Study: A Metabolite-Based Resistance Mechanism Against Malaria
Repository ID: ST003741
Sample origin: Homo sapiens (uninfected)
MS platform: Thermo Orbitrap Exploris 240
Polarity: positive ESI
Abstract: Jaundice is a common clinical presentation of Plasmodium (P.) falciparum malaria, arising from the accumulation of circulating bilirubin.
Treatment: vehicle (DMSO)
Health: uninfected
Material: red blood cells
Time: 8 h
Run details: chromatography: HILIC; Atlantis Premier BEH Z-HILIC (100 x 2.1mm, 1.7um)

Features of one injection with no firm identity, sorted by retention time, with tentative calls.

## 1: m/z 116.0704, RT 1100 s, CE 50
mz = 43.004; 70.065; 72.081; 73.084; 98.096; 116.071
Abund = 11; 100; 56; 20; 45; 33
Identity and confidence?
Losses from the precursor: CO2 to 72.081, CH2O2 to 70.065. Main product ions: 72.081 C4H10N+, 70.065 C4H8N+. Likely formula C5H9NO2 ([M+H]+, ion C5H10NO2+). Class: Carboxylic acids and derivatives. The spectrum may be mixed.
Ranked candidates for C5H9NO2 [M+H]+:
  Proline, O=C(O)C1CCCN1 (0.34)
  Allylglycine, C=CCC(N)C(=O)O (0.03)
  not listed (0.63)

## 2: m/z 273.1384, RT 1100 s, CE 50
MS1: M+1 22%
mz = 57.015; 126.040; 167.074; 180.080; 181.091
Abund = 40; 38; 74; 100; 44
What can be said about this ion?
Best ion formula, uncertain: C19H17N2+. This scan alone may not settle the call.

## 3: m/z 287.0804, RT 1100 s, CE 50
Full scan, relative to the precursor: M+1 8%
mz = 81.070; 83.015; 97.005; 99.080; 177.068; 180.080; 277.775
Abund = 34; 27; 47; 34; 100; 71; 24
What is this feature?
Fragments: 177.068 C7H14O3P+, 99.080 C6H11O+, 97.005 CH6O3P+, 81.070 C6H9+. Best ion formula, uncertain: C9H21O6P2+.
Ranked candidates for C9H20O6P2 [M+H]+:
  CCC1(COP(C)(=O)OC)COP(C)(=O)OC1 (0.26)
  not listed (0.74)

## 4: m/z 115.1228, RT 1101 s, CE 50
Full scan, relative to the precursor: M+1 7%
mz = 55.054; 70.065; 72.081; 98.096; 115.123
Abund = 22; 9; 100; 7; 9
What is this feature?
Fragment formulas: 72.081 C4H10N+, 55.054 C4H7+. Likely formula C6H14N2 ([M+H]+, ion C6H15N2+).
Ranked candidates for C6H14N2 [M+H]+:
  2,4,5-trimethylimidazolidine, CC1NC(C)C(C)N1 (0.05)
  2-methyl-1,3-diazepane, CC1NCCCCN1 (0.04)
  N'-ethenylbutane-1,4-diamine, C=CNCCCCN (0.04)
  2-(aziridin-1-yl)-2-methylpropan-1-amine, CC(C)(CN)N1CC1 (0.03)
  not listed (0.84)

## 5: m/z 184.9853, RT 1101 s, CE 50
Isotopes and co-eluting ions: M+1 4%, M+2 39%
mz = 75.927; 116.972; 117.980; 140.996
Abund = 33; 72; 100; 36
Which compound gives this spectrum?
Likely inorganic or metal-containing ion.

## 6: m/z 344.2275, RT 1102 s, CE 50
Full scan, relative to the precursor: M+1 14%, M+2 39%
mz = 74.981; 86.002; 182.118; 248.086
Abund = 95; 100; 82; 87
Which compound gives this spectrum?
Best ion formula, uncertain: C14H34NO8+. This scan alone may not settle the call.

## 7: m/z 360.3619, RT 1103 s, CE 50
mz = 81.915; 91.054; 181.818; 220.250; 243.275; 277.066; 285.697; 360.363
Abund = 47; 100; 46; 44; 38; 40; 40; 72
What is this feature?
Best ion formula, uncertain: C25H46N+. Some main peaks are unassigned, so the spectrum may be mixed. The spectrum may be mixed.

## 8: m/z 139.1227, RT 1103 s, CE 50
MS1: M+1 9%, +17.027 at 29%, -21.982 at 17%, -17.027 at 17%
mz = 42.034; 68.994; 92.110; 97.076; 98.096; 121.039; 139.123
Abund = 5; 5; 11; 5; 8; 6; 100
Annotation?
Losses from the precursor: C3H6 to 97.076. Fragment formulas: 98.096 C6H12N+, 97.076 C5H9N2+, 42.034 C2H4N+. Best ion formula, uncertain: C8H15N2+.

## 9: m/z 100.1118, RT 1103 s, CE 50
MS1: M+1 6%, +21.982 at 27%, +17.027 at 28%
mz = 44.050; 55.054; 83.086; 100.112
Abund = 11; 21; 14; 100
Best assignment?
Losses from the precursor: NH3 to 83.086, C2H7N to 55.054, C4H8 to 44.050. Peaks explained: 83.086 C6H11+, 55.054 C4H7+, 44.050 C2H6N+. Likely formula C6H13N ([M+H]+, ion C6H14N+).
Ranked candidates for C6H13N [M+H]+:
  Cyclohexylamine, NC1CCCCC1 (0.08)
  CC1CCCCN1 (0.07)
  not listed (0.85)

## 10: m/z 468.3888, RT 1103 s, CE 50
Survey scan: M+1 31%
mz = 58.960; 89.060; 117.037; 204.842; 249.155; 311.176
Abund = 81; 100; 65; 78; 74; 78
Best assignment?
Best ion formula, uncertain: C24H54NO7+. This scan alone may not settle the call. Some main peaks are unassigned, so the spectrum may be mixed.

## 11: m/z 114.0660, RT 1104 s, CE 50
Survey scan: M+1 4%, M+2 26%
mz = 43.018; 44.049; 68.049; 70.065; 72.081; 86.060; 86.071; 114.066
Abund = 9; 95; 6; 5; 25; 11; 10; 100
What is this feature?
Losses from the precursor: CO to 86.071. Assigned ions: 86.071 C3H8N3+, 44.049 C2H6N+, 43.018 C2H3O+. Likely Creatinine, CN1CC(=O)NC1=N (C4H7N3O, [M+H]+). Class: Carboxylic acids and derivatives.
Ranked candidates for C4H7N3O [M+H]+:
  Creatinine, CN1CC(=O)NC1=N (0.87)
  not listed (0.13)

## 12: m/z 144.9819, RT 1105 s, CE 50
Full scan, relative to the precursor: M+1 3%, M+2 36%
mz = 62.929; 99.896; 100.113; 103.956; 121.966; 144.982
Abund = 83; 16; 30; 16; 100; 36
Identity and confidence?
Likely inorganic or metal-containing ion.

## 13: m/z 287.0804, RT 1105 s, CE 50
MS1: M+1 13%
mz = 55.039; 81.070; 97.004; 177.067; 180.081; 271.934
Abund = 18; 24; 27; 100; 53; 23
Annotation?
Fragments: 177.067 C7H14O3P+, 97.004 CH6O3P+, 81.070 C6H9+. Likely formula C9H20O6P2 ([M+H]+, ion C9H21O6P2+).
Ranked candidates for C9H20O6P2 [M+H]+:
  CCC1(COP(C)(=O)OC)COP(C)(=O)OC1 (0.31)
  not listed (0.69)

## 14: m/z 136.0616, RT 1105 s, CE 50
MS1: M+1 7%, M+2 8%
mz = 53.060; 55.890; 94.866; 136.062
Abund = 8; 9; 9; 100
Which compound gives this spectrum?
Best ion formula, uncertain: C5H6N5+.

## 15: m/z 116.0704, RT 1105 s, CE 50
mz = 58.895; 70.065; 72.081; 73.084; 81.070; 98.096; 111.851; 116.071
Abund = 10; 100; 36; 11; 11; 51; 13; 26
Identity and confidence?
Losses from the precursor: CO2 to 72.081, CH2O2 to 70.065. Likely formula C5H9NO2 ([M+H]+, ion C5H10NO2+). Class: Carboxylic acids and derivatives. This scan alone may not settle the call. The spectrum may be mixed.
Ranked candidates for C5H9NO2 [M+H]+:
  Proline, O=C(O)C1CCCN1 (0.13)
  Allylglycine, C=CCC(N)C(=O)O (0.03)
  not listed (0.84)

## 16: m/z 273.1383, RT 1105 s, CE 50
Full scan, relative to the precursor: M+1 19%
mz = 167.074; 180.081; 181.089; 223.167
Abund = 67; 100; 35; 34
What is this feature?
Best ion formula, uncertain: C19H17N2+.

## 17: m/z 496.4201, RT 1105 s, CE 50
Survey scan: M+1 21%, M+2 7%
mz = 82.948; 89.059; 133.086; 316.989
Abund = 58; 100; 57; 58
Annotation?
Best ion formula, uncertain: C26H58NO7+.
Ranked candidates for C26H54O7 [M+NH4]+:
  3,6,9,12,15,18-Hexaoxadotriacontan-1-ol, CCCCCCCCCCCCCCOCCOCCOCCOCCOCCOCCO (0.28)
  not listed (0.72)

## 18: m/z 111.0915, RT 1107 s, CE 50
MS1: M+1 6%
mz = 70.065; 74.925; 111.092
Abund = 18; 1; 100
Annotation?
Ion formula C6H11N2+; adduct and structure open. This scan alone may not settle the call.

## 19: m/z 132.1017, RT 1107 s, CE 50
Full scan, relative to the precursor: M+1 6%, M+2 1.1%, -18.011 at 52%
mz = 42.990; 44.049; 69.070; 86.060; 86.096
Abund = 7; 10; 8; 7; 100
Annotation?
Losses from the precursor: CH2O2 to 86.096. Main product ions: 86.096 C5H12N+, 86.060 C4H8NO+, 69.070 C5H9+, 44.049 C2H6N+. [M+H]+ of C6H13NO2; probably Leucine, CC(C)CC(N)C(=O)O or a near isomer. Class: Carboxylic acids and derivatives.
Ranked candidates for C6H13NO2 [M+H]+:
  Leucine, CC(C)CC(N)C(=O)O (0.82)
  not listed (0.18)

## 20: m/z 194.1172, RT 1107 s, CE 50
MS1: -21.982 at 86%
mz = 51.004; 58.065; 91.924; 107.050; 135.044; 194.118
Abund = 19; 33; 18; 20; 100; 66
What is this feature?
Losses from the precursor: C3H9N to 135.044. By mass alone: 58.065 C3H8N+. No formula scored well. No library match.

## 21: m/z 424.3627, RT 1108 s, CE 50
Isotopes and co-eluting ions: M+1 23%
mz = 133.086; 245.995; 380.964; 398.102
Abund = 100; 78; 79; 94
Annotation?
[M+NH4]+ of C22H46O6; a weak lead is Laureth-5, CCCCCCCCCCCCOCCOCCOCCOCCOCCO or something close to it. Some main peaks are unassigned, so the spectrum may be mixed.

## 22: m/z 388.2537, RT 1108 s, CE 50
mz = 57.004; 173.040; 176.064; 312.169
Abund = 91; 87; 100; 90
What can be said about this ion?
Best ion formula, uncertain: C16H38NO9+. This scan alone may not settle the call. Some main peaks are unassigned, so the spectrum may be mixed. The spectrum may be mixed.

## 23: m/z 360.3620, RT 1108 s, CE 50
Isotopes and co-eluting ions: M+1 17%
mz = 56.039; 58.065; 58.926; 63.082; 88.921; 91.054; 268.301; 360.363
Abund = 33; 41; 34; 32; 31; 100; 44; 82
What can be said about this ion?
Ion formula C25H46N+; adduct and structure open. This scan alone may not settle the call.

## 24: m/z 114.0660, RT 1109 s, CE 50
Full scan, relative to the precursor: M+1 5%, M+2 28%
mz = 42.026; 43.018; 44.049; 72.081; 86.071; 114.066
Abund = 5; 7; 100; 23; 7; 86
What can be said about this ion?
Fragment formulas: 86.071 C3H8N3+, 44.049 C2H6N+, 43.018 C2H3O+. Likely Creatinine, CN1CC(=O)NC1=N (C4H7N3O, [M+H]+). Class: Carboxylic acids and derivatives.
Ranked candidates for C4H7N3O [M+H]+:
  Creatinine, CN1CC(=O)NC1=N (0.87)
  not listed (0.13)

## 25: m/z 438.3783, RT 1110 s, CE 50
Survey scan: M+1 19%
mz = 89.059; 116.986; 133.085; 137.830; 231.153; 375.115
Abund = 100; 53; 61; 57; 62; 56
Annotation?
Best ion formula, uncertain: C23H52NO6+. Some main peaks are unassigned, so the spectrum may be mixed.
